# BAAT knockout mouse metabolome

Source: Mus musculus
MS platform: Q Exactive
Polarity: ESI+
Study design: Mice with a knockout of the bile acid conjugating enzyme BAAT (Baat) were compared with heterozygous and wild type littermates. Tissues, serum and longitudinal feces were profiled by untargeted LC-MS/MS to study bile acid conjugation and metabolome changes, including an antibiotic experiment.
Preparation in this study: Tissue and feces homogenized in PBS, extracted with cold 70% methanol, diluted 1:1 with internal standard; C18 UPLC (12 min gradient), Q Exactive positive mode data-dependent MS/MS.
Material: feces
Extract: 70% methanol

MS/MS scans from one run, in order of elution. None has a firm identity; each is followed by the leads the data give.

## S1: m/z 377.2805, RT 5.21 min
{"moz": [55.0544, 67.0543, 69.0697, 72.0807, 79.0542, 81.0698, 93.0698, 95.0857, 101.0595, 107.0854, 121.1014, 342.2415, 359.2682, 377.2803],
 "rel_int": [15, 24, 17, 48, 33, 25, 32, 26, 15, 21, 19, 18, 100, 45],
 "label": ["C4H7+", "C5H7+", "C5H9+", "C4H10N+", "C6H7+", "C6H9+", "C7H9+", "C7H11+", "C5H9O2+", "C8H11+", "C9H13+", "C22H32NO2+ loss of H2O + NH3", "C22H35N2O2+ loss of H2O", "C22H37N2O3+ precursor"]}
Tentative composition C22H37N2O3+. A better scan would help confirm this.

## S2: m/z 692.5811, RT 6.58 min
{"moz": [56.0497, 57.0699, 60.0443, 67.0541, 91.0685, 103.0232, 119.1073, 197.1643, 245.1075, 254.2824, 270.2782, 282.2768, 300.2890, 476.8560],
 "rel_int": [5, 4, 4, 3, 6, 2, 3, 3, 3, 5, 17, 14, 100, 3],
 "label": ["C3H6N+", "C4H9+", "C2H6NO+", "", "", "", "", "", "", "", "C17H36NO+", "", "C18H38NO2+", ""]}
Tentative composition C42H78NO6+.

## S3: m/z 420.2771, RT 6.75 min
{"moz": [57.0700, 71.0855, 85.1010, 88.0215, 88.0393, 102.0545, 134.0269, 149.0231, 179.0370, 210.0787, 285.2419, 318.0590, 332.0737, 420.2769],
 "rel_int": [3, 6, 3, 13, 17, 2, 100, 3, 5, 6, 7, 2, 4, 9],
 "label": ["", "C5H11+", "", "C3H6NS+", "C3H6NO2+", "", "C4H8NO2S+", "", "C6H11O4S+", "C7H16NO4S+", "C17H33O3+", "", "", "C21H42NO5S+ precursor"]}
Tentative composition C21H42NO5S+.

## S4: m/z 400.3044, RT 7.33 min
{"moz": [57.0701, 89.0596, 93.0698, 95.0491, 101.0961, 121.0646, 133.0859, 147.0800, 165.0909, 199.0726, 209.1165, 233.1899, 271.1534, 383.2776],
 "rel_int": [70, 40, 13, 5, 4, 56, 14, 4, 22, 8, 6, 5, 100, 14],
 "label": ["C4H9+", "", "C7H9+", "C6H7O+", "", "C8H9O+", "", "", "C10H13O2+", "", "C12H17O3+", "", "C14H23O5+", "C22H39O5+ loss of NH3"]}
[M+NH4]+ of C22H38O5; best candidate, uncertain: Triton X-45(n=4), CC(C)(C)CC(C)(C)c1ccc(OCCOCCOCCOCCO)cc1. Class: Benzene and substituted derivatives.
Structure candidates for C22H38O5 [M+NH4]+, most likely first: 0.57 Triton X-45(n=4), CC(C)(C)CC(C)(C)c1ccc(OCCOCCOCCOCCO)cc1 | 0.43 other

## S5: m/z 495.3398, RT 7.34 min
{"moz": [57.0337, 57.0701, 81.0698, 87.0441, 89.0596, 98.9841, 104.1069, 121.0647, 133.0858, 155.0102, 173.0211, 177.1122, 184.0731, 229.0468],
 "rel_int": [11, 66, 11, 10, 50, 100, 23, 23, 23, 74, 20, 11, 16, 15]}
By mass alone: 133.0858 C6H13O3+, 121.0647 C8H9O+, 104.1069 C5H14NO+, 89.0596 C4H9O2+, 87.0441 C4H7O2+, 81.0698 C6H9+, 57.0701 C4H9+, 57.0337 C3H5O+.

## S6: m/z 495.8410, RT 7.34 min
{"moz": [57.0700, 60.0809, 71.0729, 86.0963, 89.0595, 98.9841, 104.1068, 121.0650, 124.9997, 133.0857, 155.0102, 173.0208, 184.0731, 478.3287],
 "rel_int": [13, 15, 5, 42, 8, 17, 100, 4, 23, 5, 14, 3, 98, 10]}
By mass alone: 104.1068 C5H14NO+, 89.0595 C4H9O2+, 86.0963 C5H12N+, 60.0809 C3H10N+, 57.0700 C4H9+.

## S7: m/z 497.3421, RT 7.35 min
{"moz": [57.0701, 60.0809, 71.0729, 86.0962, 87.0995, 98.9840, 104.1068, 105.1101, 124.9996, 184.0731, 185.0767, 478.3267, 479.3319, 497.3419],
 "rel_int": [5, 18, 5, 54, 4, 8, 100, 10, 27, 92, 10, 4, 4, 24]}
Ion formula C24H51NO7P+; adduct and structure open. What was isolated is the M+1 isotope of that ion.

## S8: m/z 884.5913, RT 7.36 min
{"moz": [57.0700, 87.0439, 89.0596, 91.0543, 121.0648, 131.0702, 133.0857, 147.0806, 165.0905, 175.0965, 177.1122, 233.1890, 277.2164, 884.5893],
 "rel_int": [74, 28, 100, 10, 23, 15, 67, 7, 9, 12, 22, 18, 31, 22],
 "label": ["C4H9+", "C4H7O2+", "C4H9O2+", "C7H7+", "C8H9O+", "C6H11O3+", "C6H13O3+", "C10H11O+", "C10H13O2+", "C8H15O4+", "C8H17O4+", "C16H25O+", "C18H29O2+", "C44H86NO16+ precursor"]}
[M+NH4]+ of C44H82O16; best candidate, uncertain: CC(C)(C)CC(C)(C)c1ccc(OCCOCCOCCOCCOCCOCCOCCOCCOCCOCCOCCOCCOCCOCCOCCO)cc1. Class: Benzene and substituted derivatives.
Structure candidates for C44H82O16 [M+NH4]+, most likely first: 0.63 CC(C)(C)CC(C)(C)c1ccc(OCCOCCOCCOCCOCCOCCOCCOCCOCCOCCOCCOCCOCCOCCOCCO)cc1 | 0.37 other

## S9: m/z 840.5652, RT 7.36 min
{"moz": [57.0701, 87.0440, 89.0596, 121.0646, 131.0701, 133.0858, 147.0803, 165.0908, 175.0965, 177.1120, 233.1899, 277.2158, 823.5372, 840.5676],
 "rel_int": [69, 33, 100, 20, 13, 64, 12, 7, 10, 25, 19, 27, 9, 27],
 "label": ["C4H9+", "C4H7O2+", "C4H9O2+", "C8H9O+", "C6H11O3+", "C6H13O3+", "C10H11O+", "C10H13O2+", "C8H15O4+", "C8H17O4+", "C16H25O+", "C18H29O2+", "C42H79O15+ loss of NH3", "C42H82NO15+ precursor"]}
Ion C42H82NO15+, likely [M+NH4]+ of C42H78O15; structure open.
Structure candidates for C42H78O15 [M+NH4]+, most likely first: 0.30 Triton X-100.14, CC(C)(C)CC(C)(C)c1ccc(OCCOCCOCCOCCOCCOCCOCCOCCOCCOCCOCCOCCOCCOCCO)cc1 | 0.15 CCCCCCCCc1ccc(OCCOCCOCCOCCOCCOCCOCCOCCOCCOCCOCCOCCOCCOCCO)cc1 | 0.55 other

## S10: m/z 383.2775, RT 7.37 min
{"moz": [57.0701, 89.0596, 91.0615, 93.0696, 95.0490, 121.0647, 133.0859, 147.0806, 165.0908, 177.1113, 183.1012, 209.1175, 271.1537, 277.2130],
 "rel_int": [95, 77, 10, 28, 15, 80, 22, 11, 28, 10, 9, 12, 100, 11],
 "label": ["C4H9+ (piece *C(C)(C)C)", "", "", "C7H9+", "C6H7O+", "C8H9O+", "", "C10H11O+", "C10H13O2+", "", "C10H15O3+", "C12H17O3+", "C14H23O5+ (piece *c1ccc(OCCOCCOCCOCCO)cc1)", ""]}
Likely Triton X-45(n=4), CC(C)(C)CC(C)(C)c1ccc(OCCOCCOCCOCCO)cc1 (C22H38O5, [M+H]+). Class: Benzene and substituted derivatives.
Structure candidates for C22H38O5 [M+H]+, most likely first: 0.76 Triton X-45(n=4), CC(C)(C)CC(C)(C)c1ccc(OCCOCCOCCOCCO)cc1 | 0.24 other

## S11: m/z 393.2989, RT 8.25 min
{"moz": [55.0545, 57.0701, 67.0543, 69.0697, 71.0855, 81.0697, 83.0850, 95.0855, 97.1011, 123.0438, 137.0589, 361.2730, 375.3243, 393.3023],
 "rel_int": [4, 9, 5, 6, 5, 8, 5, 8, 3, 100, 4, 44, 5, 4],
 "label": ["", "C4H9+", "C5H7+", "C5H9+", "C5H11+", "C6H9+", "C6H11+", "C7H11+", "", "C7H7O2+", "", "C23H37O3+ loss of CH4O", "", "C24H41O4+ precursor"]}
Ion C24H41O4+, likely [M+H]+ of C24H40O4; structure open.
Structure candidates for C24H40O4 [M+H]+, most likely first: 0.13 COC(=O)CCCCCCCCCCCCCCCCc1cc(O)cc(O)c1 (in silico) | 0.87 other

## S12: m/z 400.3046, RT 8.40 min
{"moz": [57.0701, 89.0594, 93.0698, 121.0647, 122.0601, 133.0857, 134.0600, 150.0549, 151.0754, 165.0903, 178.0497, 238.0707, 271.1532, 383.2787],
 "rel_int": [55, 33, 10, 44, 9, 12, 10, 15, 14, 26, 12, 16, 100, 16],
 "label": ["C4H9+", "", "C7H9+", "C8H9O+", "", "", "", "C8H8NO2+", "C9H11O2+", "C10H13O2+", "", "", "C14H23O5+", "C22H39O5+ loss of NH3"]}
Tentatively Triton X-45(n=4), CC(C)(C)CC(C)(C)c1ccc(OCCOCCOCCOCCO)cc1 or a related isomer (C22H38O5, [M+NH4]+). Class: Benzene and substituted derivatives.
Structure candidates for C22H38O5 [M+NH4]+, most likely first: 0.44 Triton X-45(n=4), CC(C)(C)CC(C)(C)c1ccc(OCCOCCOCCOCCO)cc1 | 0.56 other

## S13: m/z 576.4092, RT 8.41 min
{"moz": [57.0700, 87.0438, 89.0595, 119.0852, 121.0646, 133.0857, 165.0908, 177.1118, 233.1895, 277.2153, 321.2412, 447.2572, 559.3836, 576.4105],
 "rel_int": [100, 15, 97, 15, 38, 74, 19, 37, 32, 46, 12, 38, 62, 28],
 "label": ["C4H9+", "C4H7O2+", "C4H9O2+", "C9H11+", "C8H9O+", "C6H13O3+", "C10H13O2+", "C8H17O4+", "C16H25O+", "C18H29O2+", "", "C22H39O9+", "C30H55O9+ loss of NH3", "C30H58NO9+ precursor"]}
[M+NH4]+ of C30H54O9; best candidate, uncertain: Anapoe-X-114, CC(C)(C)CC(C)(C)c1ccc(OCCOCCOCCOCCOCCOCCOCCOCCO)cc1.
Structure candidates for C30H54O9 [M+NH4]+, most likely first: 0.53 Anapoe-X-114, CC(C)(C)CC(C)(C)c1ccc(OCCOCCOCCOCCOCCOCCOCCOCCO)cc1 | 0.11 CCCCCCCCc1ccc(OCCOCCOCCOCCOCCOCCOCCOCCO)cc1 | 0.36 other

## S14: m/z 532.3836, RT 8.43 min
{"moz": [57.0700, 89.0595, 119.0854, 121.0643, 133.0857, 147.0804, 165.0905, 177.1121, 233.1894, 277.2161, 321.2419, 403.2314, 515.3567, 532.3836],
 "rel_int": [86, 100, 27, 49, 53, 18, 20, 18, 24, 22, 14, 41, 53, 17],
 "label": ["C4H9+", "", "C9H11+", "C8H9O+", "", "C10H11O+", "C10H13O2+", "", "C16H25O+", "C18H29O2+", "", "C20H35O8+", "C28H51O8+ loss of NH3", "C28H54NO8+ precursor"]}
Tentatively CC(C)(C)CC(C)(C)c1ccc(OCCOCCOCCOCCOCCOCCOCCO)cc1 or a related isomer (C28H50O8, [M+NH4]+). Class: Benzene and substituted derivatives.
Structure candidates for C28H50O8 [M+NH4]+, most likely first: 0.45 CC(C)(C)CC(C)(C)c1ccc(OCCOCCOCCOCCOCCOCCOCCO)cc1 | 0.55 other

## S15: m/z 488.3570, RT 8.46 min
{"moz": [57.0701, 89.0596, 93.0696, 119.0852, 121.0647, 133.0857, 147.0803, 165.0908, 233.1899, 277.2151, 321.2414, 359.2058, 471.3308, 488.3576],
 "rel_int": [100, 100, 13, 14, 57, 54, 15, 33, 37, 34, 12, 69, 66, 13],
 "label": ["C4H9+ (piece *C(C)(C)C)", "", "C7H9+", "C9H11+", "C8H9O+", "", "C10H11O+", "C10H13O2+", "C16H25O+ (piece *CCOc1ccc(C(C)(C)CC(C)(C)C)cc1)", "", "", "C18H31O7+ (piece *c1ccc(OCCOCCOCCOCCOCCOCCO)cc1)", "C26H47O7+ loss of NH3", "C26H50NO7+ precursor"]}
Likely CC(C)(C)CC(C)(C)c1ccc(OCCOCCOCCOCCOCCOCCO)cc1 (C26H46O7, [M+NH4]+). Class: Benzene and substituted derivatives.
Structure candidates for C26H46O7 [M+NH4]+, most likely first: 0.77 CC(C)(C)CC(C)(C)c1ccc(OCCOCCOCCOCCOCCOCCO)cc1 | 0.23 other

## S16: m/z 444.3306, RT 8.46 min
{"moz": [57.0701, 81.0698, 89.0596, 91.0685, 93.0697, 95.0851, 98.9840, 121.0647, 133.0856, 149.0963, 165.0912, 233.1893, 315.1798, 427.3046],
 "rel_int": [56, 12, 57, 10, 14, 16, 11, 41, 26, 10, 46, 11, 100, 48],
 "label": ["C4H9+ (piece *C(C)(C)C)", "C6H9+", "", "", "C7H9+", "C7H11+", "", "C8H9O+", "", "C10H13O+", "C10H13O2+", "C16H25O+ (piece *CCOc1ccc(C(C)(C)CC(C)(C)C)cc1)", "C16H27O6+ (piece *c1ccc(OCCOCCOCCOCCOCCO)cc1)", "C24H43O6+ loss of NH3"]}
Likely CC(C)(C)CC(C)(C)c1ccc(OCCOCCOCCOCCOCCO)cc1 (C24H42O6, [M+NH4]+). Class: Benzene and substituted derivatives.
Structure candidates for C24H42O6 [M+NH4]+, most likely first: 0.74 CC(C)(C)CC(C)(C)c1ccc(OCCOCCOCCOCCOCCO)cc1 | 0.26 other
